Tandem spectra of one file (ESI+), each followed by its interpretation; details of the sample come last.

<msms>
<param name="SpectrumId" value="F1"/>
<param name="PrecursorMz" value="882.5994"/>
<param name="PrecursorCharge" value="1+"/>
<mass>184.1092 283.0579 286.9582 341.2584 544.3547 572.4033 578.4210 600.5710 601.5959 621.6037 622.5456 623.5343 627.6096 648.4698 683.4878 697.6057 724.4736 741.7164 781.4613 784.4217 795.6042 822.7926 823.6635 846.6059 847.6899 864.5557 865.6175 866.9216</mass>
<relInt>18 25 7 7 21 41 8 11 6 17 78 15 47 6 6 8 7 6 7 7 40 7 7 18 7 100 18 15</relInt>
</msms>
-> Best ion formula, uncertain: C45H89NO13P+. Another ion of the same compound would help confirm this. Estimated probability 0.89. Retention time: 1685 s.
Peak assignments: 795.6042 = C43H88O10P+ (loss of C2HNO3); 578.4210 = C30H60NO9+; 572.4033 = C31H59NO6P+; 544.3547 = C29H52O9+•; 283.0579 = C16H11O5+; 184.1092 = C6H19NO3P+

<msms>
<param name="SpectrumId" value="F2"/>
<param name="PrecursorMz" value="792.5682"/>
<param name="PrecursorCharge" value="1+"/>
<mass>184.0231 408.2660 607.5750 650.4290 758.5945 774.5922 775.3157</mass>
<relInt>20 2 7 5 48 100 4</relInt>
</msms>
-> Best ion formula, uncertain: C42H83NO10P+. Much of the strong signal is not assigned to this ion. Retention time: 1723 s.

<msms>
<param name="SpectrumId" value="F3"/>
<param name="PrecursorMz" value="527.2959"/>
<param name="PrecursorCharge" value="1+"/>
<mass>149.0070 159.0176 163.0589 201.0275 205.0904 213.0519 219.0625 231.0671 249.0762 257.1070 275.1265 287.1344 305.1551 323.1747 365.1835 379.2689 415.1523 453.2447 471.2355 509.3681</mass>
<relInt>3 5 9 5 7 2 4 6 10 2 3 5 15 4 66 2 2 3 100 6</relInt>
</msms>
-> Likely formula C31H42O7 ([M+H]+, ion C31H43O7+). A better scan would help confirm this. Estimated probability 0.80. Retention time: 1660 s.
Ranked candidates: CC(C)(C)c1cc(CCC(=O)OCC2(COC(=O)CCc3ccc(O)c(C(C)(C)C)c3)COC2)ccc1O as [M+H]+ (in silico), p=14%; CC(C)(C)c1cc(CCC(=O)OCC(CO)(CO)COC(=O)CCc2ccc(O)c(C(C)(C)C)c2)ccc1O as [M+H-H2O]+, p=8%; something else, p=78%
Peak assignments: 471.2355 = C27H35O7+ (loss of C4H8); 163.0589 = C6H11O5+

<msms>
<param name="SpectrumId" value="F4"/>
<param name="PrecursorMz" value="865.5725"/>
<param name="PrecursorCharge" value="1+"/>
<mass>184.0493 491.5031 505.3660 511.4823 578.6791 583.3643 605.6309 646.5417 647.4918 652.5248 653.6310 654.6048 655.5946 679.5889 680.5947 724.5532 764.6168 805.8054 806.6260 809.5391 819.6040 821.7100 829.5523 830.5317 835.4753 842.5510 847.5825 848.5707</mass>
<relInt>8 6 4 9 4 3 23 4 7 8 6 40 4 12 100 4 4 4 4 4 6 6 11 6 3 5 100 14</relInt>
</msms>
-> Best ion formula, uncertain: C45H86O13P+. Another ion of the same compound would help confirm this. Retention time: 1690 s.

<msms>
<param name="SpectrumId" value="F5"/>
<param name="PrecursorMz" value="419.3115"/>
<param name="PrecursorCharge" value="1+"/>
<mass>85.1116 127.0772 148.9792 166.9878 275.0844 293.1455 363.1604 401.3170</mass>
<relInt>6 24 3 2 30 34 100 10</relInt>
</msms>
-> Composition C26H43O4+; not identified further. A better scan would help confirm this. Much of the strong signal is not assigned to this ion. Retention time: 1692 s.

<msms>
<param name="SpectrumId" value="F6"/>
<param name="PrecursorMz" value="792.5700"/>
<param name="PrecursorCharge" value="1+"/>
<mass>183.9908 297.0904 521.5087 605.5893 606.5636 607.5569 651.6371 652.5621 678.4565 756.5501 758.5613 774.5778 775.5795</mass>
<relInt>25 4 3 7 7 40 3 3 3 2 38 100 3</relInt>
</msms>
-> Best ion formula, uncertain: C42H83NO10P+. A better scan would help confirm this. Much of the strong signal is not assigned to this ion. Retention time: 1657 s.

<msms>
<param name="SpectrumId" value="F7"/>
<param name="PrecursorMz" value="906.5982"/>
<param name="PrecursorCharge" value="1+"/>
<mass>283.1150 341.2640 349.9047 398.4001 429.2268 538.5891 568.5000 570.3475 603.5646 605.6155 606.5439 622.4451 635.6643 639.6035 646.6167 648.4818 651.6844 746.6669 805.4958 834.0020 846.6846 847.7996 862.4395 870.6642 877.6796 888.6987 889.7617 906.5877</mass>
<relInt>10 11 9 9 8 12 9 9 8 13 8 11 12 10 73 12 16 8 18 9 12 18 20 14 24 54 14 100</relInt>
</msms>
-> Best ion formula, uncertain: C47H89NO13P+. Another ion of the same compound would help confirm this. Retention time: 1697 s.

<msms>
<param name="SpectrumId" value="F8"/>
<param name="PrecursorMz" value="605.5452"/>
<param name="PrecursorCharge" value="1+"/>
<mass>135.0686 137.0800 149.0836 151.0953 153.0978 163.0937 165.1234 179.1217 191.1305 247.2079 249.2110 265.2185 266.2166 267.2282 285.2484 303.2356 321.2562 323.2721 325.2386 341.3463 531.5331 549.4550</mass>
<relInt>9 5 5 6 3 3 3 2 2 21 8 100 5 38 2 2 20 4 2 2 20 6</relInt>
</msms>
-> Composition C39H73O4+; not identified further. A better scan would help confirm this. Retention time: 1720 s.

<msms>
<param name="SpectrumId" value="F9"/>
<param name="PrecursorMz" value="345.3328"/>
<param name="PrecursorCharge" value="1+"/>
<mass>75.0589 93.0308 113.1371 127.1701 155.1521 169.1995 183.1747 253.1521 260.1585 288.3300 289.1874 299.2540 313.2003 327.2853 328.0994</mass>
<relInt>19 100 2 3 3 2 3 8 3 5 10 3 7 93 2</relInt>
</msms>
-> Best ion formula, uncertain: C21H45O3+. A better scan would help confirm this. Much of the strong signal is not assigned to this ion. Retention time: 1726 s.

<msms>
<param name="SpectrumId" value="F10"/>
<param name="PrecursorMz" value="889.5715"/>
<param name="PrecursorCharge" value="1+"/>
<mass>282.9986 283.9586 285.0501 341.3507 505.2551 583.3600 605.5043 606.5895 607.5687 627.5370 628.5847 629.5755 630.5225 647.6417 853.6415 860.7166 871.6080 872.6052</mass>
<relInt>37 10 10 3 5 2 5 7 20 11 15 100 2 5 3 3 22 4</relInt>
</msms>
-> A weak lead: PI 38:3, C47H85O13P, [M+H]+. A better scan would help confirm this. Estimated probability 0.69. Retention time: 1698 s.
Peak assignments: 285.0501 = C12H14O6P+; 282.9986 = C11H8O7P+

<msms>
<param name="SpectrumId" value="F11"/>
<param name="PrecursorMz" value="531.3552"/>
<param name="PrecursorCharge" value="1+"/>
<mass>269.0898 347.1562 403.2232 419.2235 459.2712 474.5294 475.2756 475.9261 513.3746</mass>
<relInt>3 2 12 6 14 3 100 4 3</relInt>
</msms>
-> Best ion formula, uncertain: C32H52O4P+. A better scan would help confirm this. Much of the strong signal is not assigned to this ion. Retention time: 1711 s.

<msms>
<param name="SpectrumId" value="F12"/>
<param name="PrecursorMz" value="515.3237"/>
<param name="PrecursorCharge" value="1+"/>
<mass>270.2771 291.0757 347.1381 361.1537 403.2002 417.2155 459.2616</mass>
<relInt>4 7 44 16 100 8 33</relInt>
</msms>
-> Likely formula C31H47O4P ([M+H]+, ion C31H48O4P+). Estimated probability 0.84. Retention time: 1692 s.
Peak assignments: 459.2616 = C27H40O4P+ (loss of C4H8); 417.2155 = C24H34O4P+ (loss of C7H14); 403.2002 = C23H32O4P+; 361.1537 = C20H26O4P+; 347.1381 = C19H24O4P+; 291.0757 = C15H16O4P+

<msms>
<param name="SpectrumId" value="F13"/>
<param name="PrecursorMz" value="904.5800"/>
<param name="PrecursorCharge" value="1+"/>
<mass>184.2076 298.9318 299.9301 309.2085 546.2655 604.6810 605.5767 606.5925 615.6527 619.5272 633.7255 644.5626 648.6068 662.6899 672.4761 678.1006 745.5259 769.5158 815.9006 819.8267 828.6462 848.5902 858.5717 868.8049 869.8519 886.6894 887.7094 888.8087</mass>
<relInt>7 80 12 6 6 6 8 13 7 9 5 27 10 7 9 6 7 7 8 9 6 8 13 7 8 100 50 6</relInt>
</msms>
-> Best ion formula, uncertain: C47H87NO13P+. A better scan would help confirm this. Retention time: 1721 s.

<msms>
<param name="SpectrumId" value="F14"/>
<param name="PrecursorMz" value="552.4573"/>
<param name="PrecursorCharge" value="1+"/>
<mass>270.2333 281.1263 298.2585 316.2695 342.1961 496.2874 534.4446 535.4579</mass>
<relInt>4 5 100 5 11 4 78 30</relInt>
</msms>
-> Best ion formula, uncertain: C33H62NO5+. A better scan would help confirm this. Retention time: 1686 s.

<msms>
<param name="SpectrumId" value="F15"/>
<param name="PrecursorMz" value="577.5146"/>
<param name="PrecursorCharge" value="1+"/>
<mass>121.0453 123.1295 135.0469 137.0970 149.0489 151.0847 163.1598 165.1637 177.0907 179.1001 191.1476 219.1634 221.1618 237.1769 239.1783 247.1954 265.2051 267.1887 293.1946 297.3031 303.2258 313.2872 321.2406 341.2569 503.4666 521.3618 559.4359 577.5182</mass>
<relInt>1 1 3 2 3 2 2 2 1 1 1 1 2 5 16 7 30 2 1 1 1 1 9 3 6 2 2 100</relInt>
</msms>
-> Best ion formula, uncertain: C37H69O4+. A better scan would help confirm this. Retention time: 1679 s.

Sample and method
Source: Homo sapiens
Instrument: LTQ Orbitrap Velos
Preparation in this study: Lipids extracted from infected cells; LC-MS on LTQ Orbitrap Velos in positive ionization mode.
Sample: strain: 2B4; time: 60 h post-infection; treatment: mock infection; dose: MOI 5; material: cells; method: lipidomics, positive ionization, LTQ Orbitrap Velos
Data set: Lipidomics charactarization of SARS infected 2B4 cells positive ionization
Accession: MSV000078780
